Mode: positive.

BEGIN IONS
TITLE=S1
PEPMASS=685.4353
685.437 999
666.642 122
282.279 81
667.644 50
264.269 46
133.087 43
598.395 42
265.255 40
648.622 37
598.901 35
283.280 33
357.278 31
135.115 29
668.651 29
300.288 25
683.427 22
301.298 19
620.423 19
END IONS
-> Ion formula C42H63NaO4P+; adduct and structure open. Another ion of the same compound would help confirm this. It comes off at 465 s.

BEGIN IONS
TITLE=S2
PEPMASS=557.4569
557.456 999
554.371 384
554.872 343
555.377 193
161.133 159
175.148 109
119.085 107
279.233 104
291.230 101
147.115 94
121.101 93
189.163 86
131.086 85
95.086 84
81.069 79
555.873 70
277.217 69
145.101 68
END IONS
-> Ion formula probably C36H61O4+. It comes off at 466 s.

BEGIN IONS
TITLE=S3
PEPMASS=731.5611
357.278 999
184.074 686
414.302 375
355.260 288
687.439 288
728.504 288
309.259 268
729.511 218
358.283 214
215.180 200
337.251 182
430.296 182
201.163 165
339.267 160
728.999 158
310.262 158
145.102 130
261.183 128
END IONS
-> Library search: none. No confident formula. By mass alone: 145.102 C11H13+. It comes off at 466 s.

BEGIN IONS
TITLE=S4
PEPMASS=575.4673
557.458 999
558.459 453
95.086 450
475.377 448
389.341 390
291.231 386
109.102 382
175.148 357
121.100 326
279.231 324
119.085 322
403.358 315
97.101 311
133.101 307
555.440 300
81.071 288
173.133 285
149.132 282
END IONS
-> Ion formula C36H63O5+; adduct and structure open. This scan alone may not settle the call. (p = 0.95). It comes off at 469 s.
Peak assignments: 557.458 C36H61O4+; 475.377 C30H51O4+; 403.358 C27H47O2+; 389.341 C26H45O2+; 291.231 C19H31O2+; 279.231 C18H31O2+; 175.148 C13H19+; 173.133 C13H17+; 149.132 C11H17+; 133.101 C10H13+; 121.100 C9H13+; 119.085 C9H11+; 109.102 C8H13+; 97.101 C7H13+; 95.086 C7H11+

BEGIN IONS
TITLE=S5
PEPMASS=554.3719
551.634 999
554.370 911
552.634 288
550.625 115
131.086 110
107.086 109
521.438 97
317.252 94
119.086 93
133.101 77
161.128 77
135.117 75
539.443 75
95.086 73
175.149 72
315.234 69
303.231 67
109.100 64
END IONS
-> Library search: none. No confident formula. By mass alone: 135.117 C10H15+, 133.101 C10H13+, 131.086 C10H11+, 119.086 C9H11+, 107.086 C8H11+, 95.086 C7H11+. It comes off at 470 s.

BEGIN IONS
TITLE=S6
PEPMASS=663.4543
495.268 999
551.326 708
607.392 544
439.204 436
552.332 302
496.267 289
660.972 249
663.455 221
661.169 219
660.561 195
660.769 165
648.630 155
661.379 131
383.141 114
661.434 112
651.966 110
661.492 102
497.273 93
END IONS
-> Ion formula C42H64O4P+; adduct and structure open. This scan alone may not settle the call. It comes off at 470 s.

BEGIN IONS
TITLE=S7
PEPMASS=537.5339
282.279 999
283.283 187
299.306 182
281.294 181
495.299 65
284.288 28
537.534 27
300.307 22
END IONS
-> [M+H]+ of C34H68N2O2; a weak lead is N-[2-(hexadecanoylamino)ethyl]hexadecanamide, CCCCCCCCCCCCCCCC(=O)NCCNC(=O)CCCCCCCCCCCCCCC or something close to it. Likely class: Fatty Acyls. (p = 0.68). It comes off at 478 s.
Peak assignments: 537.534 C34H69N2O2+ precursor; 299.306 C18H39N2O+; 282.279 C18H36NO+; 281.294 C18H37N2+
Structure candidates for C34H68N2O2 [M+H]+, most likely first: N-[2-(hexadecanoylamino)ethyl]hexadecanamide, CCCCCCCCCCCCCCCC(=O)NCCNC(=O)CCCCCCCCCCCCCCC: 0.68; none of these: 0.32

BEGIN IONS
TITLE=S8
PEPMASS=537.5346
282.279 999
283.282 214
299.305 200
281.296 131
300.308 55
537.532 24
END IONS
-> [M+H]+ of C34H68N2O2; a weak lead is N-[2-(hexadecanoylamino)ethyl]hexadecanamide, CCCCCCCCCCCCCCCC(=O)NCCNC(=O)CCCCCCCCCCCCCCC or something close to it. Likely class: Fatty Acyls. (p = 0.68). It comes off at 479 s.
Peak assignments: 537.532 C34H69N2O2+ precursor; 299.305 C18H39N2O+; 282.279 C18H36NO+; 281.296 C18H37N2+
Structure candidates for C34H68N2O2 [M+H]+, most likely first: N-[2-(hexadecanoylamino)ethyl]hexadecanamide, CCCCCCCCCCCCCCCC(=O)NCCNC(=O)CCCCCCCCCCCCCCC: 0.68; none of these: 0.32

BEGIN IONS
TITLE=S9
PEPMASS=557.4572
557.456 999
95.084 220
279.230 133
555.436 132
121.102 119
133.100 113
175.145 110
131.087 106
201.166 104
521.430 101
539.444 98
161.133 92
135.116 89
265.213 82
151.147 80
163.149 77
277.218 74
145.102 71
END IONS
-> Ion formula C36H61O4+; adduct and structure open. It comes off at 479 s.

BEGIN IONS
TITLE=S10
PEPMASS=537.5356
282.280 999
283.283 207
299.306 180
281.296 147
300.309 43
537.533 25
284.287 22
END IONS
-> [M+H]+ of C34H68N2O2; a weak lead is N-[2-(hexadecanoylamino)ethyl]hexadecanamide, CCCCCCCCCCCCCCCC(=O)NCCNC(=O)CCCCCCCCCCCCCCC or something close to it. Likely class: Fatty Acyls. (p = 0.68). It comes off at 482 s.
Peak assignments: 537.533 C34H69N2O2+ precursor; 299.306 C18H39N2O+; 282.280 C18H36NO+; 281.296 C18H37N2+
Structure candidates for C34H68N2O2 [M+H]+, most likely first: N-[2-(hexadecanoylamino)ethyl]hexadecanamide, CCCCCCCCCCCCCCCC(=O)NCCNC(=O)CCCCCCCCCCCCCCC: 0.68; none of these: 0.32

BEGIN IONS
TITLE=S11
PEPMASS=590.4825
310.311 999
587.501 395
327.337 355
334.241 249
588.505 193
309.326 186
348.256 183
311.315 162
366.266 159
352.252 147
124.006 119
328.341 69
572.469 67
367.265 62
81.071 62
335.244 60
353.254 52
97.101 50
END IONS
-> C33H68NO5S+; most likely C33H67NO5S as [M+H]+. No structure assigned. Likely class: Fatty Acyls. This scan alone may not settle the call. (p = 0.85). It comes off at 483 s.
Peak assignments: 572.469 C33H66NO4S+; 366.266 C18H40NO4S+; 352.252 C17H38NO4S+; 348.256 C18H38NO3S+; 334.241 C17H36NO3S+; 310.311 C20H40NO+; 124.006 C2H6NO3S+; 97.101 C7H13+; 81.071 C6H9+

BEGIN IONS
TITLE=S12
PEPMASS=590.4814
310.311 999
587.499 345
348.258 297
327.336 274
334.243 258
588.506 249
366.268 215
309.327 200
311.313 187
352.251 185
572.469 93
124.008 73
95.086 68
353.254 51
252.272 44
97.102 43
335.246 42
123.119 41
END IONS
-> C33H68NO5S+; most likely C33H67NO5S as [M+H]+. No structure assigned. Likely class: Fatty Acyls. This scan alone may not settle the call. (p = 0.85). It comes off at 484 s.
Peak assignments: 572.469 C33H66NO4S+; 366.268 C18H40NO4S+; 352.251 C17H38NO4S+; 348.258 C18H38NO3S+; 334.243 C17H36NO3S+; 310.311 C20H40NO+; 97.102 C7H13+; 95.086 C7H11+

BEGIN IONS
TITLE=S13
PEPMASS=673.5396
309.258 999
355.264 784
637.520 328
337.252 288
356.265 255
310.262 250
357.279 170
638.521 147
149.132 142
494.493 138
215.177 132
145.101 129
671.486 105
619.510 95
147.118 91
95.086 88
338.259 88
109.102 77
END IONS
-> C42H73O6+; most likely C42H72O6 as [M+H]+. No structure assigned. Likely class: Steroids and steroid derivatives. (p = 0.89). It comes off at 487 s.
Peak assignments: 637.520 C42H69O4+; 619.510 C42H67O3+; 357.279 C24H37O2+; 355.264 C24H35O2+; 337.252 C24H33O+; 309.258 C23H33+; 149.132 C11H17+; 147.118 C11H15+; 145.101 C11H13+; 109.102 C8H13+; 95.086 C7H11+
Structure candidates for C42H72O6 [M+H]+, most likely first: CCCCCCC(O)CCCCCCCCCCC(=O)OC1CCC2(C)C(CCC3C2CC(=O)C2(C)C(C(C)CCC(=O)O)CCC32)C1 (in silico): 0.09; CCCCCCCCC=CCCCCCCCC(=O)OC1CCC2(C)C(C1)CC(O)C1C2CC(O)C2(C)C(C(C)CCC(=O)O)CCC12: 0.07; none of these: 0.84

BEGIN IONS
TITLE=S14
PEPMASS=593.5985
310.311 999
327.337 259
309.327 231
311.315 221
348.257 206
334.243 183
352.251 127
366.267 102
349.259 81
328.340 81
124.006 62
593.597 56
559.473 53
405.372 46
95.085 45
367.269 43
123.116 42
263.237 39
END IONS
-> [M+H]+ of C38H76N2O2; a weak lead is CCCCCCCCCCCCCCCCCC(=O)NCCNC(=O)CCCCCCCCCCCCCCCCC or something close to it. Likely class: Fatty Acyls. (p = 0.59). It comes off at 488 s.
Peak assignments: 593.597 C38H77N2O2+ precursor; 327.337 C20H43N2O+; 310.311 C20H40NO+; 309.327 C20H41N2+; 123.116 C9H15+; 95.085 C7H11+
Structure candidates for C38H76N2O2 [M+H]+, most likely first: CCCCCCCCCCCCCCCCCC(=O)NCCNC(=O)CCCCCCCCCCCCCCCCC: 0.59; CC(C)CCCCCCCCCCCCCCC(=O)NCCNC(=O)CCCCCCCCCCCCCCC(C)C: 0.10; none of these: 0.31

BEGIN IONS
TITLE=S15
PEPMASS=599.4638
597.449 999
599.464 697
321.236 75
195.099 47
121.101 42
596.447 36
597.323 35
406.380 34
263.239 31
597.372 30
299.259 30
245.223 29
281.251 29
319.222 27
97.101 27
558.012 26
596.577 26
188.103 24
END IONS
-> Ion formula probably C36H64NaO5+. Another ion of the same compound would help confirm this. It comes off at 488 s.

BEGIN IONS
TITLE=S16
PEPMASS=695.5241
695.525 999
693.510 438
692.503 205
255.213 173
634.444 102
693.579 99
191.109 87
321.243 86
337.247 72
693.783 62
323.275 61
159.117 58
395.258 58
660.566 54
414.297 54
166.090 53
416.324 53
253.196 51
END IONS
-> Ion formula probably C42H72NaO6+. This scan alone may not settle the call. It comes off at 489 s.

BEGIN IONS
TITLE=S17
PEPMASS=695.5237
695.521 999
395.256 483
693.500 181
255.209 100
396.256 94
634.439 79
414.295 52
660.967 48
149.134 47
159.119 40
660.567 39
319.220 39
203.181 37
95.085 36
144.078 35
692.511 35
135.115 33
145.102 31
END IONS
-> Ion formula probably C42H72NaO6+. (p = 0.80). It comes off at 493 s.
Peak assignments: 695.521 C42H72NaO6+ precursor; 395.256 C24H36NaO3+; 145.102 C11H13+

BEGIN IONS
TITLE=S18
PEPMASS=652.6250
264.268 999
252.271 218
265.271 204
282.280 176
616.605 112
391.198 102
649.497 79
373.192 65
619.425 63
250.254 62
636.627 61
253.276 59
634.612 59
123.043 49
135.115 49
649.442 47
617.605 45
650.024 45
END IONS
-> C41H82NO4+; most likely C41H81NO4 as [M+H]+. No structure assigned. Likely class: Sphingolipids. (p = 0.89). It comes off at 496 s.
Peak assignments: 634.612 C41H80NO3+; 616.605 C41H78NO2+; 282.280 C18H36NO+; 264.268 C18H34N+; 250.254 C17H32N+; 123.043 C7H7O2+

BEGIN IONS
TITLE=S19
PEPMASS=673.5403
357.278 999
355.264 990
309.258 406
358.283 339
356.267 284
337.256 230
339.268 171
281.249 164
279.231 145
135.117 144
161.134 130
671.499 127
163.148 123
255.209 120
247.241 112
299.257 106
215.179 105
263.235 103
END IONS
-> Ion formula probably C42H73O6+. (p = 0.55). It comes off at 497 s.
Peak assignments: 357.278 C24H37O2+; 355.264 C24H35O2+; 339.268 C24H35O+; 309.258 C23H33+; 299.257 C18H35O3+; 281.249 C18H33O2+; 279.231 C18H31O2+; 215.179 C16H23+; 163.148 C12H19+; 135.117 C10H15+
Structure candidates for C42H72O6 [M+H]+, most likely first: CCCCCCC(O)CC=CCCCCCCCC(=O)OC1CCC2(C)C(CCC3C2CC(O)C2(C)C(C(C)CCC(=O)O)CCC32)C1 (in silico): 0.07; CCCCCCC(O)CC=CCCCCCCCC(=O)OC1CCC2(C)C(C1)CC(O)C1C2CCC2(C)C(C(C)CCC(=O)O)CCC12 (in silico): 0.04; none of these: 0.89

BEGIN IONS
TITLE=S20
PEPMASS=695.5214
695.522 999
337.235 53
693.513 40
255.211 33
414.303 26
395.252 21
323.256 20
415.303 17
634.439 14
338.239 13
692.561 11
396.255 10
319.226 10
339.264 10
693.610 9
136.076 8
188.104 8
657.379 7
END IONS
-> Ion formula probably C42H72NaO6+. This scan alone may not settle the call. It comes off at 499 s.

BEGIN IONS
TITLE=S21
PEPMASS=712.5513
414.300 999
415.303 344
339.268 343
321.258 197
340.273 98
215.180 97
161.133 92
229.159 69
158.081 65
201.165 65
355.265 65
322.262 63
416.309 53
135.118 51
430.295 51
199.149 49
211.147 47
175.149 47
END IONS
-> [M+H]+ of C44H73NO6; a weak lead is CCCCCC=CCC=CCCCCCCCC(=O)OC1CCC2(C)C(CCC3C2CC(O)C2(C)C(C(C)CCC(=O)NCC(=O)O)CCC32)C1 or something close to it. Likely class: Steroids and steroid derivatives. (p = 0.58). It comes off at 502 s.
Peak assignments: 430.295 C26H40NO4+; 414.300 C26H40NO3+; 355.265 C24H35O2+; 339.268 C24H35O+; 321.258 C24H33+; 229.159 C16H21O+; 215.180 C16H23+; 201.165 C15H21+; 199.149 C15H19+; 175.149 C13H19+; 161.133 C12H17+; 158.081 C7H12NO3+; 135.118 C10H15+
Structure candidates for C44H73NO6 [M+H]+, most likely first: CCCCCC=CCC=CCCCCCCCC(=O)OC1CCC2(C)C(CCC3C2CC(O)C2(C)C(C(C)CCC(=O)NCC(=O)O)CCC32)C1: 0.58; none of these: 0.42

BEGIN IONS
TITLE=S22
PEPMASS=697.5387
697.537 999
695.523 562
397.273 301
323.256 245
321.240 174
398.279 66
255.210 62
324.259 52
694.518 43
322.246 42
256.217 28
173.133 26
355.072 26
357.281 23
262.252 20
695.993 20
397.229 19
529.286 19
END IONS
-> Ion formula probably C42H74NaO6+. (p = 0.57). It comes off at 507 s.
Peak assignments: 697.537 C42H74NaO6+ precursor; 397.273 C24H38NaO3+; 323.256 C18H36NaO3+; 321.240 C18H34NaO3+; 255.210 C19H27+; 173.133 C13H17+
Structure candidates for C42H74O6 [M+Na]+, most likely first: CCCCCCC(O)CCCCCCCCCCC(=O)OC1CCC2(C)C(CCC3C2CC(O)C2(C)C(C(C)CCC(=O)O)CCC32)C1 (in silico): 0.10; CCCCCCC(O)CCCCCCCCCCC(=O)OC1CCC2(C)C(C1)CC(O)C1C2CCC2(C)C(C(C)CCC(=O)O)CCC12 (in silico): 0.03; none of these: 0.87

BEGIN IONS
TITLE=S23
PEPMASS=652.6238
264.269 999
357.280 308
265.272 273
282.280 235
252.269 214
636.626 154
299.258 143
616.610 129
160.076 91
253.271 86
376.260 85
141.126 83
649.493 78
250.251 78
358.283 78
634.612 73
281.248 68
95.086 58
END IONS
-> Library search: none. Tentative formulas, best first: C41H82NO4+, score 0.92. If right, neutral C41H81NO4, [M+H]+. If C41H82NO4+: fragment formulas: 634.612 C41H80NO3+, 299.258 C18H35O3+, 282.280 C18H36NO+, 281.248 C18H33O2+, 264.269 C18H34N+, 252.269 C17H34N+, 95.086 C7H11+. It comes off at 508 s.

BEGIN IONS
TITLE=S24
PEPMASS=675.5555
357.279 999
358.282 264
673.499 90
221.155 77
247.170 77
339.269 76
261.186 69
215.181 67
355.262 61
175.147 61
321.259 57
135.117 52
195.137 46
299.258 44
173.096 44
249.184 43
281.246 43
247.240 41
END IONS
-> C42H75O6+; most likely C42H74O6 as [M+H]+. No structure assigned. Likely class: Steroids and steroid derivatives. This scan alone may not settle the call. (p = 0.83). It comes off at 508 s.
Peak assignments: 357.279 C24H37O2+; 355.262 C24H35O2+; 339.269 C24H35O+; 321.259 C24H33+; 299.258 C18H35O3+; 261.186 C17H25O2+; 247.170 C16H23O2+; 221.155 C14H21O2+; 215.181 C16H23+; 173.096 C12H13O+; 135.117 C10H15+
Structure candidates for C42H74O6 [M+H]+, most likely first: CCCCCCC(O)CCCCCCCCCCC(=O)OC1CCC2(C)C(CCC3C2CC(O)C2(C)C(C(C)CCC(=O)O)CCC32)C1 (in silico): 0.07; CCCCCCC(O)CCCCCCCCCCC(=O)OC1CCC2(C)C(C1)CC(O)C1C2CCC2(C)C(C(C)CCC(=O)O)CCC12 (in silico): 0.05; none of these: 0.88

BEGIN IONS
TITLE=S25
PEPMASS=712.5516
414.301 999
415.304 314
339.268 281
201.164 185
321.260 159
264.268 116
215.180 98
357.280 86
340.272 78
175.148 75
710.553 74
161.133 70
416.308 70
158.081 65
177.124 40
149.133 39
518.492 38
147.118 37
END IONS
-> [M+H]+ of C44H73NO6; a weak lead is CCCCCC=CCC=CCCCCCCCC(=O)OC1CCC2(C)C(CCC3C2CC(O)C2(C)C(C(C)CCC(=O)NCC(=O)O)CCC32)C1 or something close to it. Likely class: Steroids and steroid derivatives. (p = 0.57). It comes off at 510 s.
Peak assignments: 414.301 C26H40NO3+; 357.280 C24H37O2+; 339.268 C24H35O+; 321.260 C24H33+; 264.268 C18H34N+; 215.180 C16H23+; 201.164 C15H21+; 175.148 C13H19+; 161.133 C12H17+; 158.081 C7H12NO3+
Structure candidates for C44H73NO6 [M+H]+, most likely first: CCCCCC=CCC=CCCCCCCCC(=O)OC1CCC2(C)C(CCC3C2CC(O)C2(C)C(C(C)CCC(=O)NCC(=O)O)CCC32)C1: 0.57; none of these: 0.43
